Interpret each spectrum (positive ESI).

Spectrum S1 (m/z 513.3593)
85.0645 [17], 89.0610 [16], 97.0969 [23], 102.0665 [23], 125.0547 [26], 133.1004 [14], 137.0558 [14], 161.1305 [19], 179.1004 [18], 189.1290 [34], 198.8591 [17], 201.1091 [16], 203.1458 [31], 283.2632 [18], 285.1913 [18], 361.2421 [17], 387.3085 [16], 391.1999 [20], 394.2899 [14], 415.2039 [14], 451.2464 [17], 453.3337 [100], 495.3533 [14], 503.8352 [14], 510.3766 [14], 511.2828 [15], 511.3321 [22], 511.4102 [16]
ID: Ion formula probably C32H49O5+. Much of the strong signal is not assigned to this ion. Retention 7.4 min.

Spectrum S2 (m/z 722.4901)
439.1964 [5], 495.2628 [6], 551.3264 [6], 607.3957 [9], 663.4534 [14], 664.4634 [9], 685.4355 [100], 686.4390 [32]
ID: No formula scored well. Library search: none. Retention 10.1 min.

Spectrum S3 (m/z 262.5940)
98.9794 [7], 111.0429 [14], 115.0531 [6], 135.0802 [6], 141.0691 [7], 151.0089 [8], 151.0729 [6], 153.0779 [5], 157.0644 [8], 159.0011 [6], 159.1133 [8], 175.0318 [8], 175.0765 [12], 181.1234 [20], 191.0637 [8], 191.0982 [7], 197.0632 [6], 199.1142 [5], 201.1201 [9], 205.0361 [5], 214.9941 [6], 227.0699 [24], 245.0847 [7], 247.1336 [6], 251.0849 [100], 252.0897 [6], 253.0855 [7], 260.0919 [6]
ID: No formula scored well. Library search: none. Retention 2.3 min.

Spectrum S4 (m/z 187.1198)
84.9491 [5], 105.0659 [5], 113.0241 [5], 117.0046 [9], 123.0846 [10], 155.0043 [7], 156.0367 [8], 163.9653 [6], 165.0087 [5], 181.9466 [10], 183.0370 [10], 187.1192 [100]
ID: Ion formula probably C10H16N2Na+. Another ion of the same compound would help confirm this. Retention 4.0 min.

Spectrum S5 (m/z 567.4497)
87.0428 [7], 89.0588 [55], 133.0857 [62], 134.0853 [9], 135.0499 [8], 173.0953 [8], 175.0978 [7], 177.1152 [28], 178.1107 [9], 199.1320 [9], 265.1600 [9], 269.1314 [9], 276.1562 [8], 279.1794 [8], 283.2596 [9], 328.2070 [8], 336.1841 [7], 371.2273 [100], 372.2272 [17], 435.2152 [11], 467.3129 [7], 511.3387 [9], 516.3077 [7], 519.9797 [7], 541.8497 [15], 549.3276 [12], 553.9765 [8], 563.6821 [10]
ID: Ion C30H63O9+, likely [M+H]+ of C30H62O9; structure open. Class: Organooxygen compounds. A better scan would help confirm this. Retention 7.0 min.
Peak assignments: 371.2273 C16H35O9+; 279.1794 C13H27O6+; 199.1320 C11H19O3+; 173.0953 C12H13O+; 133.0857 C6H13O3+; 89.0588 C4H9O2+
Chance of each structure for C30H62O9 [M+H]+: 0.30 CCCCCCCCCCCCCCOCCOCCOCCOCCOCCOCCOCCOCCO; 0.70 something else

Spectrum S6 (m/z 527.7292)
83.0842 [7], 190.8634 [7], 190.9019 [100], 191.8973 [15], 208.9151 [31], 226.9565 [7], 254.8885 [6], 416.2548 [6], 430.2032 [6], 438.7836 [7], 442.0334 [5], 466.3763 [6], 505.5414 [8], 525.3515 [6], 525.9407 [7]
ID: Reads as inorganic or metal-containing ion. Retention 8.8 min.

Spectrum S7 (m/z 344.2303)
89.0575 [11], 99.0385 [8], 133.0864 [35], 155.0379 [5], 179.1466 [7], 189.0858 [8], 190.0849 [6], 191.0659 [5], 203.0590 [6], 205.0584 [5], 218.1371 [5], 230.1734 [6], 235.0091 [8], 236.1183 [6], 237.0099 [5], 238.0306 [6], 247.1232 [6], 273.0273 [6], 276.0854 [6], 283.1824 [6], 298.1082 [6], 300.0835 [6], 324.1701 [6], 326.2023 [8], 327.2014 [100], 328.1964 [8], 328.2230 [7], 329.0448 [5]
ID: By mass alone: 133.0864 C6H13O3+. Possible markers: 133.0864 (polyethylene glycol unit). No formula scored well. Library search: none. Retention 2.1 min.
